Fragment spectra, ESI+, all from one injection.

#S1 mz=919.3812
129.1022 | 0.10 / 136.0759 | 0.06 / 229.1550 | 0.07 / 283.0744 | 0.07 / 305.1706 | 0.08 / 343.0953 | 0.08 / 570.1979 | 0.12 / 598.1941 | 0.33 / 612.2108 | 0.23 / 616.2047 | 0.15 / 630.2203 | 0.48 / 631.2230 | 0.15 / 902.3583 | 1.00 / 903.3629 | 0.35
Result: No annotation. Eluted at 177 s.

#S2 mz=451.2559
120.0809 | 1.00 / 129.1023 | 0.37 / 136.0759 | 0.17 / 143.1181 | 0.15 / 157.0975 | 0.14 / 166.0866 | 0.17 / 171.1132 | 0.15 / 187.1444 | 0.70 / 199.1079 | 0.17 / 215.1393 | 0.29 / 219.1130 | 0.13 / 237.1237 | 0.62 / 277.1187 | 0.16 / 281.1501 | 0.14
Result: Ion formula probably C22H35N4O6+. Confidence 0.78. Eluted at 154 s.
Peak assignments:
143.1181 C7H15N2O+
157.0975 C7H13N2O2+
166.0866 C9H12NO2+
171.1132 C8H15N2O2+
187.1444 C9H19N2O2+
199.1079 C9H15N2O3+
215.1393 C10H19N2O3+
219.1130 C12H15N2O2+
237.1237 C12H17N2O3+
277.1187 C14H17N2O4+
281.1501 C14H21N2O4+

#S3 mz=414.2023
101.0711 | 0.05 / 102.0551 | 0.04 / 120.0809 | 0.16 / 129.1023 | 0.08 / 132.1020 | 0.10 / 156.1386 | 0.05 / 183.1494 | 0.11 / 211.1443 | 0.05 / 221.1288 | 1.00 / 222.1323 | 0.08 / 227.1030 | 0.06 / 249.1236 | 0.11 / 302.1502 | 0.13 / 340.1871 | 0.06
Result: [M+H]+ of C22H27N3O5; a weak lead is Thr-Phe-Phe, CC(O)C(N)C(=O)NC(Cc1ccccc1)C(=O)NC(Cc1ccccc1)C(=O)O or something close to it. Confidence 0.70. Eluted at 185 s.
Chance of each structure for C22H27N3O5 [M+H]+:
Thr-Phe-Phe, CC(O)C(N)C(=O)NC(Cc1ccccc1)C(=O)NC(Cc1ccccc1)C(=O)O 70%
none of these 30%
Peak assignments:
101.0711 C4H9N2O+
102.0551 C4H8NO2+
132.1020 C6H14NO2+
156.1386 C9H18NO+
183.1494 C10H19N2O+
211.1443 C11H19N2O2+
221.1288 C12H17N2O2+
227.1030 C10H15N2O4+
249.1236 C13H17N2O3+
302.1502 C16H20N3O3+

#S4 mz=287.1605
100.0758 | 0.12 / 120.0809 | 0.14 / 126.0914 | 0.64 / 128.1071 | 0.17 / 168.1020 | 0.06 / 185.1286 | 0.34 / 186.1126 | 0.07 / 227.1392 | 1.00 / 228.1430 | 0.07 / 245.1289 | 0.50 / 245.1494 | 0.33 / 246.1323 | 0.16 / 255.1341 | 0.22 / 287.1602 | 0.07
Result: Ion C13H23N2O5+, likely [M+H]+ of C13H22N2O5; structure open. Confidence 0.78. Eluted at 166 s.
Peak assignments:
100.0758 C5H10NO+
126.0914 C7H12NO+
128.1071 C7H14NO+
168.1020 C9H14NO2+
185.1286 C9H17N2O2+
186.1126 C9H16NO3+
227.1392 C11H19N2O3+ (C2H4O2 lost)
245.1494 C11H21N2O4+ (C2H2O lost)
255.1341 C12H19N2O4+ (CH4O lost)
287.1602 precursor

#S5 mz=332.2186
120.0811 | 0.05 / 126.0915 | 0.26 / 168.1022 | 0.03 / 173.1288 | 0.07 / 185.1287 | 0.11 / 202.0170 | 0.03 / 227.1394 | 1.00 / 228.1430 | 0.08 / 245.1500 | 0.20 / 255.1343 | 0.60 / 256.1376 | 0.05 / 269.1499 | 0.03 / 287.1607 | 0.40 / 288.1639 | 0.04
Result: Ion formula probably C15H30N3O5+. Confidence 0.79. Eluted at 165 s.
Peak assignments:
126.0915 C7H12NO+
173.1288 C8H17N2O2+
185.1287 C9H17N2O2+
227.1394 C11H19N2O3+
245.1500 C11H21N2O4+ (C4H9NO lost)
255.1343 C12H19N2O4+ (C3H11NO lost)
287.1607 C13H23N2O5+ (C2H7N lost)

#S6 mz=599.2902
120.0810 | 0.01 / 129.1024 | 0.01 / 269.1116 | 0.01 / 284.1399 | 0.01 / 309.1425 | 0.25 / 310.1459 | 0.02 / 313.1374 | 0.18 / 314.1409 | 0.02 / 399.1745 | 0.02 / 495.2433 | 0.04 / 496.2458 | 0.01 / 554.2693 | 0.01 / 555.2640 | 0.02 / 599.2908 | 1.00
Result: Candidate ion formulas, none certain: C31H43N4O6S+ (100% of fragment height). Eluted at 174 s.

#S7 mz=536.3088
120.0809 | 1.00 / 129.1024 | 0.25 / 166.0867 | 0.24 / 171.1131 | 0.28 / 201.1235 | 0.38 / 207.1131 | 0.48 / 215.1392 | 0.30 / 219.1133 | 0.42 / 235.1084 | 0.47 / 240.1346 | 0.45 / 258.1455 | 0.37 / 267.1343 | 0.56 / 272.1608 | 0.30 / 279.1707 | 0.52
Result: Ion formula probably C26H42N5O7+. Confidence 0.79. Eluted at 201 s.
Peak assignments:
166.0867 C9H12NO2+
171.1131 C8H15N2O2+
201.1235 C9H17N2O3+
207.1131 C11H15N2O2+
215.1392 C10H19N2O3+
219.1133 C12H15N2O2+
235.1084 C12H15N2O3+
240.1346 C11H18N3O3+
258.1455 C11H20N3O4+
267.1343 C13H19N2O4+
272.1608 C12H22N3O4+
279.1707 C15H23N2O3+

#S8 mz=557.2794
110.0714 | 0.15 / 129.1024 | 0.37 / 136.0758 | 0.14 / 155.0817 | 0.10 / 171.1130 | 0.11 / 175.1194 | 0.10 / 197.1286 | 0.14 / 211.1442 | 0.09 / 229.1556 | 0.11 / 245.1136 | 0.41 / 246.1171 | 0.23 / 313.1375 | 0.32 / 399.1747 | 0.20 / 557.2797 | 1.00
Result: Low-mass fragments fit 171.1130 C8H15N2O2+, 155.0817 C7H11N2O2+, 110.0714 C5H8N3+. Possible markers: 110.0714 (histidine immonium). Eluted at 132 s.

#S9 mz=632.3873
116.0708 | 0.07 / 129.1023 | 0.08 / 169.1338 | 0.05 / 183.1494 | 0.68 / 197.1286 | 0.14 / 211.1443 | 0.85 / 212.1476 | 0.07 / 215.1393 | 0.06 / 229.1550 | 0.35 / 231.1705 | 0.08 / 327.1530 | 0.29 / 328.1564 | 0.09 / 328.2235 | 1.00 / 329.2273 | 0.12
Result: Candidate ion formulas, none certain: C29H54N5O10+ (91% of fragment height). Low-mass fragments fit 169.1338 C9H17N2O+, 116.0708 C5H10NO2+. Eluted at 116 s.

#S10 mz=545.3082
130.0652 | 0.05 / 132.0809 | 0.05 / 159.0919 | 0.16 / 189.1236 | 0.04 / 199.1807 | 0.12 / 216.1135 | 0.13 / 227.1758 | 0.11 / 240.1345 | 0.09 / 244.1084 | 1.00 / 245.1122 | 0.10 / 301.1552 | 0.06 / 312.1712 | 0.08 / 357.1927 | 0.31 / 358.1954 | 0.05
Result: Ion C27H41N6O6+, likely [M+H]+ of C27H40N6O6; structure open. Class: Polypeptides. Confidence 0.78. Eluted at 226 s.
Peak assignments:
130.0652 C9H8N+
132.0809 C9H10N+
159.0919 C10H11N2+
189.1236 C8H17N2O3+
199.1807 C11H23N2O+
216.1135 C12H14N3O+
227.1758 C12H23N2O2+
240.1345 C11H18N3O3+
244.1084 C13H14N3O2+
301.1552 C17H21N2O3+
312.1712 C18H22N3O2+
357.1927 C19H25N4O3+

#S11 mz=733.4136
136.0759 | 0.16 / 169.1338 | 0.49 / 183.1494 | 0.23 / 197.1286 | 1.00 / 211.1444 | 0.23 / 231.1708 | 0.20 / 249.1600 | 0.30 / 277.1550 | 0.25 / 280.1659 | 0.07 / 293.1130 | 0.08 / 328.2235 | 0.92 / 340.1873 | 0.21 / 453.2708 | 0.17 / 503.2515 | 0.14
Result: Ion formula probably C36H57N6O10+. Confidence 0.88. Eluted at 199 s.
Peak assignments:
169.1338 C9H17N2O+
183.1494 C10H19N2O+
197.1286 C10H17N2O2+
211.1444 C11H19N2O2+
231.1708 C11H23N2O3+
249.1600 C14H21N2O2+
277.1550 C15H21N2O3+
280.1659 C14H22N3O3+
293.1130 C14H17N2O5+
328.2235 C16H30N3O4+
340.1873 C16H26N3O5+
503.2515 C25H35N4O7+

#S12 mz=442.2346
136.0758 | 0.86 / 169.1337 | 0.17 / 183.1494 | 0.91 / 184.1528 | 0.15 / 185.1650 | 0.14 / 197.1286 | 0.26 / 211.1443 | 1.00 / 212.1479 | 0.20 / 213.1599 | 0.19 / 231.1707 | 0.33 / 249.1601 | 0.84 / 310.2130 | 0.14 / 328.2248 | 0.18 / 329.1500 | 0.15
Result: Ion C24H32N3O5+, likely [M+H]+ of C24H31N3O5; structure open. Confidence 0.70. Eluted at 189 s.
Chance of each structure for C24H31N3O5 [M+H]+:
Leu-Tyr-Phe, CC(C)CC(N)C(=O)NC(Cc1ccc(O)cc1)C(=O)NC(Cc1ccccc1)C(=O)O 13%
Tyr-Leu-Phe, CC(C)CC(NC(=O)C(N)Cc1ccc(O)cc1)C(=O)NC(Cc1ccccc1)C(=O)O 11%
Tyr-Phe-Leu, CC(C)CC(NC(=O)C(Cc1ccccc1)NC(=O)C(N)Cc1ccc(O)cc1)C(=O)O 6%
Phebestin, CC(C)C(NC(=O)C(O)C(N)Cc1ccccc1)C(=O)NC(Cc1ccccc1)C(=O)O 5%
none of these 65%
Peak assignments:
169.1337 C9H17N2O+
183.1494 C10H19N2O+
185.1650 C10H21N2O+
197.1286 C10H17N2O2+
211.1443 C11H19N2O2+
213.1599 C11H21N2O2+
231.1707 C11H23N2O3+
249.1601 C14H21N2O2+
310.2130 C16H28N3O3+
329.1500 C18H21N2O4+

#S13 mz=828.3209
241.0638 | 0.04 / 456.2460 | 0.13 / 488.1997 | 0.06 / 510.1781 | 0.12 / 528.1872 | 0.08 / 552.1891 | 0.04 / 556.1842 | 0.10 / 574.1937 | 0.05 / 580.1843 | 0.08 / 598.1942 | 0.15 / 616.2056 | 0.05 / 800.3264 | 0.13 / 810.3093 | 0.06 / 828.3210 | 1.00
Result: Precursor loses H2O to 810.3093, CO to 800.3264. Eluted at 133 s.

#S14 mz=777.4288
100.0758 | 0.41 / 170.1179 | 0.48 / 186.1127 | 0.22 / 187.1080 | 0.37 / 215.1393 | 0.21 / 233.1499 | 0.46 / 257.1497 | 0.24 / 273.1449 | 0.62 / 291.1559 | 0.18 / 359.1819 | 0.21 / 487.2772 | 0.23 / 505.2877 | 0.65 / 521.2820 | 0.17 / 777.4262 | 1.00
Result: Ion C40H57N8O8+, likely [2M+H]+ of C20H28N4O4; structure open. This ion alone may not settle the call. Confidence 0.73. Eluted at 148 s.
Peak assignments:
100.0758 C5H10NO+
170.1179 C9H16NO2+
186.1127 C9H16NO3+
187.1080 C8H15N2O3+
215.1393 C10H19N2O3+
233.1499 C10H21N2O4+
257.1497 C12H21N2O4+
273.1449 C12H21N2O5+
777.4262 precursor

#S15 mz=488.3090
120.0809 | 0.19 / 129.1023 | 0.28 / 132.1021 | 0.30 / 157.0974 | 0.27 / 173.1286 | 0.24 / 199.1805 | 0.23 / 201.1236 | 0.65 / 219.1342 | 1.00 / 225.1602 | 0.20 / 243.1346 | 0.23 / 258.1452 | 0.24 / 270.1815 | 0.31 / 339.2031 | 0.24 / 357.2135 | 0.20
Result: [M+H]+ of C22H41N5O7; a weak lead is CC(C)CC(NC(=O)C(NC(=O)C(CO)NC(=O)C(CC(C)C)NC(=O)CN)C(C)C)C(=O)O or something close to it. Confidence 0.50. Eluted at 190 s.
Peak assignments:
132.1021 C6H14NO2+
157.0974 C7H13N2O2+
173.1286 C8H17N2O2+
199.1805 C11H23N2O+
201.1236 C9H17N2O3+
219.1342 C9H19N2O4+
225.1602 C12H21N2O2+
243.1346 C11H19N2O4+
258.1452 C11H20N3O4+
270.1815 C13H24N3O3+
339.2031 C16H27N4O4+
357.2135 C16H29N4O5+

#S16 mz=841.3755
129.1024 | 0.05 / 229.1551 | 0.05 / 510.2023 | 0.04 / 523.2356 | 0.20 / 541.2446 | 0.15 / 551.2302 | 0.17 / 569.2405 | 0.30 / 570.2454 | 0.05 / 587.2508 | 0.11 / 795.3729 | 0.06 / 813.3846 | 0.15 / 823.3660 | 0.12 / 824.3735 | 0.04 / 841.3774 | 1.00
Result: Precursor loses H2O to 823.3660, CH2O2 to 795.3729. Eluted at 164 s.

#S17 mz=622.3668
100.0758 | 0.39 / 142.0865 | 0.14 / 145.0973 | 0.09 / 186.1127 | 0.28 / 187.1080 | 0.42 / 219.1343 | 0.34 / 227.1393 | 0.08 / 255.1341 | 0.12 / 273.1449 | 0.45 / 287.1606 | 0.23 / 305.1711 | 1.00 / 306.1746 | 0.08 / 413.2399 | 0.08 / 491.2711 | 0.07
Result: Low-mass fragments fit 145.0973 C6H13N2O2+, 142.0865 C7H12NO2+, 100.0758 C5H10NO+. Eluted at 174 s.

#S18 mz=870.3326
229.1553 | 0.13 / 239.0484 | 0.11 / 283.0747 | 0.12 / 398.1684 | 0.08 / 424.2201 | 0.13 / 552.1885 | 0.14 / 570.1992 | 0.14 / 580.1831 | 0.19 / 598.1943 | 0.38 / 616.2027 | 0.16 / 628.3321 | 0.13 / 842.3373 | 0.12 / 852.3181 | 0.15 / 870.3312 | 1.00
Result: Precursor loses CO to 842.3373. Eluted at 179 s.

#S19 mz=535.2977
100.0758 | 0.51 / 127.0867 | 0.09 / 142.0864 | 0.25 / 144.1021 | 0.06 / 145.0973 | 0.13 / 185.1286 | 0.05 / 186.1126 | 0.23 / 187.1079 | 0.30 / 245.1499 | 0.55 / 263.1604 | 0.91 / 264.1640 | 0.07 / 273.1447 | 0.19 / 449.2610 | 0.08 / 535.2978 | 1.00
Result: Candidate ion formulas, none certain: C23H43N4O10+ (94% of fragment height). Low-mass fragments fit 145.0973 C6H13N2O2+, 144.1021 C7H14NO2+, 142.0864 C7H12NO2+, 127.0867 C6H11N2O+, 100.0758 C5H10NO+. Eluted at 131 s.

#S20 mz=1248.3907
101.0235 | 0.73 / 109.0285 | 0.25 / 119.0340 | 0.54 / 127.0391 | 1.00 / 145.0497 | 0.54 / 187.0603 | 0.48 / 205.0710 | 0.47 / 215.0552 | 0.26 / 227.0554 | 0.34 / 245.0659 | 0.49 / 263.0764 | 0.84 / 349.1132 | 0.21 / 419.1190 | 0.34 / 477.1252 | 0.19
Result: Low-mass fragments fit 145.0497 C6H9O4+, 127.0391 C6H7O3+, 119.0340 C4H7O4+, 109.0285 C6H5O2+, 101.0235 C4H5O3+. Eluted at 88 s.

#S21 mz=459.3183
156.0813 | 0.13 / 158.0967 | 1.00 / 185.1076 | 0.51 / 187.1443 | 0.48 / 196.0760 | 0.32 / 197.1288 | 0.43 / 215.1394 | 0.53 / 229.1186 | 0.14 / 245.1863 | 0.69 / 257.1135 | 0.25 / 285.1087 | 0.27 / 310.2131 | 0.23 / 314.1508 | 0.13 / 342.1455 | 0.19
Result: Ion formula probably C22H43N4O6+. Confidence 0.54. Eluted at 199 s.
Peak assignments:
156.0813 C11H10N+
158.0967 C11H12N+
185.1076 C12H13N2+
187.1443 C9H19N2O2+
196.0760 C13H10NO+
197.1288 C10H17N2O2+
215.1394 C10H19N2O3+
229.1186 C10H17N2O4+
245.1863 C12H25N2O3+
257.1135 C11H17N2O5+
310.2131 C16H28N3O3+

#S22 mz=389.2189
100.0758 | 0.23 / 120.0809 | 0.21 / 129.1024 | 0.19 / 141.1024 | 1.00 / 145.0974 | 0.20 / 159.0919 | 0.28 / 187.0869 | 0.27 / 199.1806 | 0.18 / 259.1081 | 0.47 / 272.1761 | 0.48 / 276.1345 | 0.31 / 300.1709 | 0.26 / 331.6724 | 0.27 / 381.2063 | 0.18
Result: [M+H]+ of C20H28N4O4; a weak lead is CCC(C)C(NC(=O)C(N)Cc1c[nH]c2ccccc12)C(=O)NC(C)C(=O)O or something close to it. Class: Polypeptides. Confidence 0.51. Eluted at 147 s.
Peak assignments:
100.0758 C5H10NO+
141.1024 C7H13N2O+
145.0974 C6H13N2O2+
159.0919 C10H11N2+
187.0869 C11H11N2O+
199.1806 C11H23N2O+
259.1081 C14H15N2O3+
272.1761 C16H22N3O+
276.1345 C14H18N3O3+
300.1709 C17H22N3O2+ (C3H7NO2 lost)

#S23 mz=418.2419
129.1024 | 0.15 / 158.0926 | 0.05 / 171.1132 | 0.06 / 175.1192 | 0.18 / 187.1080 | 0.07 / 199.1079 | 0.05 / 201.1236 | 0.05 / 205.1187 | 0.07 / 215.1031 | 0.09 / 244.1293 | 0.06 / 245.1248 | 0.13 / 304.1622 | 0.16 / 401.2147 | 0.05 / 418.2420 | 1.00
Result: Candidate ion formulas, none certain: C16H32N7O6+ (96% of fragment height). Precursor loses NH3 to 401.2147. Low-mass fragments fit 171.1132 C8H15N2O2+, 158.0926 C6H12N3O2+. Eluted at 36 s.

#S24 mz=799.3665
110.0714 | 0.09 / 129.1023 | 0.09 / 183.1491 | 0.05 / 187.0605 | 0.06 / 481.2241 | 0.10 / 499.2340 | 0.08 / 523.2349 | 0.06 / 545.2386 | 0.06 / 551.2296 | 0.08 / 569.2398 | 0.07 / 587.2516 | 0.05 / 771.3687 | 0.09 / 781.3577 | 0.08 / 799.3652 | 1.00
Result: Ion formula probably C42H51N6O10+. Confidence 0.57. Eluted at 114 s.
Peak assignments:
110.0714 C5H8N3+
183.1491 C10H19N2O+
187.0605 C8H11O5+
587.2516 C32H35N4O7+
781.3577 C42H49N6O9+ (H2O lost)
799.3652 precursor

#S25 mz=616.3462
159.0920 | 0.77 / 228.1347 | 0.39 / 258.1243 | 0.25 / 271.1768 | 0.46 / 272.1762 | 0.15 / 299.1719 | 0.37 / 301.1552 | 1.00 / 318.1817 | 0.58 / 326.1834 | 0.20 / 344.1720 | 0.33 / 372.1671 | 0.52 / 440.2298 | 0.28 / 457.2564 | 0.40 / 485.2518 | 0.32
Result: Candidate ion formulas, none certain: C30H46N7O7+ (100% of fragment height). Low-mass fragments fit 159.0920 C10H11N2+. Possible markers: 159.0920 (tryptophan immonium). Eluted at 214 s.

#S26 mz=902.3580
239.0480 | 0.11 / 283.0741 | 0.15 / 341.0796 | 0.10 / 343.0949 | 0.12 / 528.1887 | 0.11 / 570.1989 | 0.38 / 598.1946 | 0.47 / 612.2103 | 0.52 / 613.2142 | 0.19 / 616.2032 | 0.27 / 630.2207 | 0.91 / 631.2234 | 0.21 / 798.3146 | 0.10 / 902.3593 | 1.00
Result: No annotation. Eluted at 177 s.

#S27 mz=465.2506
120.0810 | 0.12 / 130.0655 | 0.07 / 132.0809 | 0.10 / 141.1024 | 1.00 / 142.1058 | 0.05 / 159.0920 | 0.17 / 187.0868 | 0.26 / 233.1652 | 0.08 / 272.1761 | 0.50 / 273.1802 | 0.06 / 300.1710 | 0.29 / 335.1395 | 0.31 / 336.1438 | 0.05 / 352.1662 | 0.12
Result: [M+H]+ of C26H32N4O4; a weak lead is CCC(C)C(N)C(=O)NC(Cc1c[nH]c2ccccc12)C(=O)NC(Cc1ccccc1)C(=O)O or something close to it. Class: Polypeptides. Confidence 0.50. Eluted at 232 s.
Chance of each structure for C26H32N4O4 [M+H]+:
CCC(C)C(N)C(=O)NC(Cc1c[nH]c2ccccc12)C(=O)NC(Cc1ccccc1)C(=O)O 50%
CC(C)CC(N)C(=O)NC(Cc1c[nH]c2ccccc12)C(=O)NC(Cc1ccccc1)C(=O)O 4%
none of these 46%
Peak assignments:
130.0655 C9H8N+
132.0809 C9H10N+
141.1024 C7H13N2O+
159.0920 C10H11N2+
187.0868 C11H11N2O+
233.1652 C14H21N2O+
272.1761 C16H22N3O+
300.1710 C17H22N3O2+
335.1395 C20H19N2O3+
352.1662 C20H22N3O3+

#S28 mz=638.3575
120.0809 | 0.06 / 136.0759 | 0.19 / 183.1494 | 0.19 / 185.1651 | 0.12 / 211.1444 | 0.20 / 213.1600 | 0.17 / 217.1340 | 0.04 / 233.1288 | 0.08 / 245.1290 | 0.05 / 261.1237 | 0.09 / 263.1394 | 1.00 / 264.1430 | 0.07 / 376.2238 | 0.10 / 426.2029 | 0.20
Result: Ion C34H48N5O7+, likely [M+H]+ of C34H47N5O7; structure open. Class: Polypeptides. Confidence 0.89. Eluted at 225 s.
Peak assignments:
183.1494 C10H19N2O+
185.1651 C10H21N2O+
211.1444 C11H19N2O2+
213.1600 C11H21N2O2+
217.1340 C13H17N2O+
233.1288 C13H17N2O2+
245.1290 C14H17N2O2+
261.1237 C14H17N2O3+
263.1394 C14H19N2O3+
376.2238 C20H30N3O4+
426.2029 C23H28N3O5+

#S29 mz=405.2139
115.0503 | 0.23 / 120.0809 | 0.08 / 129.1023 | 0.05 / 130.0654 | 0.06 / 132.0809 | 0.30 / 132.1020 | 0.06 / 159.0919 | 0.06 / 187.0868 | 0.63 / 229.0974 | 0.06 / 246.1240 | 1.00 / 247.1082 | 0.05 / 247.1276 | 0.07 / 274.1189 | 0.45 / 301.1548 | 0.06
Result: [M+H]+ of C20H28N4O5; a weak lead is CCC(C)C(NC(=O)C(Cc1c[nH]c2ccccc12)NC(=O)C(N)CO)C(=O)O or something close to it. Class: Carboxylic acids and derivatives. Confidence 0.52. Eluted at 189 s.
Chance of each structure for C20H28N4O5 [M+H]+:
CCC(C)C(NC(=O)C(Cc1c[nH]c2ccccc12)NC(=O)C(N)CO)C(=O)O 13%
CC(C)CC(NC(=O)C(Cc1c[nH]c2ccccc12)NC(=O)C(N)CO)C(=O)O 10%
none of these 77%
Peak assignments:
115.0503 C4H7N2O2+
130.0654 C9H8N+
132.0809 C9H10N+
132.1020 C6H14NO2+
159.0919 C10H11N2+
187.0868 C11H11N2O+
229.0974 C13H13N2O2+
246.1240 C13H16N3O2+
247.1082 C13H15N2O3+
274.1189 C14H16N3O3+
301.1548 C17H21N2O3+

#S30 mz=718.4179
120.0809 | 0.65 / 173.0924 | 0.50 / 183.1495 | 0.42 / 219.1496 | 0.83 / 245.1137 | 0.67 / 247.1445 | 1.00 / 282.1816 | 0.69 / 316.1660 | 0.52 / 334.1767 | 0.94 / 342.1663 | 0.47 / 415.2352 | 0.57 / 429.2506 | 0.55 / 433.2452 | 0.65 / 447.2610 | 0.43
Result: Ion formula probably C40H56N5O7+. Confidence 0.56. Eluted at 200 s.
Peak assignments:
173.0924 C7H13N2O3+
183.1495 C10H19N2O+
219.1496 C13H19N2O+
245.1137 C10H17N2O5+
247.1445 C14H19N2O2+
282.1816 C14H24N3O3+
316.1660 C17H22N3O3+
334.1767 C17H24N3O4+
342.1663 C15H24N3O6+
415.2352 C22H31N4O4+
429.2506 C23H33N4O4+
433.2452 C22H33N4O5+
447.2610 C23H35N4O5+

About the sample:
Organism: Pseudomonas sp. GM80
Acquired on: Q Exactive
Preparation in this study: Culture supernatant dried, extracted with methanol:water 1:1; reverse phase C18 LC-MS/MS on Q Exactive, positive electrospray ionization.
Run details: extract: methanol-water (1:1); material: culture supernatant; medium: R2A; method: C18 reverse phase, positive mode, Q Exactive; strain: Pseudomonas sp. GM80
Title: Populus trees 153 microbial isolates
Tags: Populus tree, Plant-microbiome
Repository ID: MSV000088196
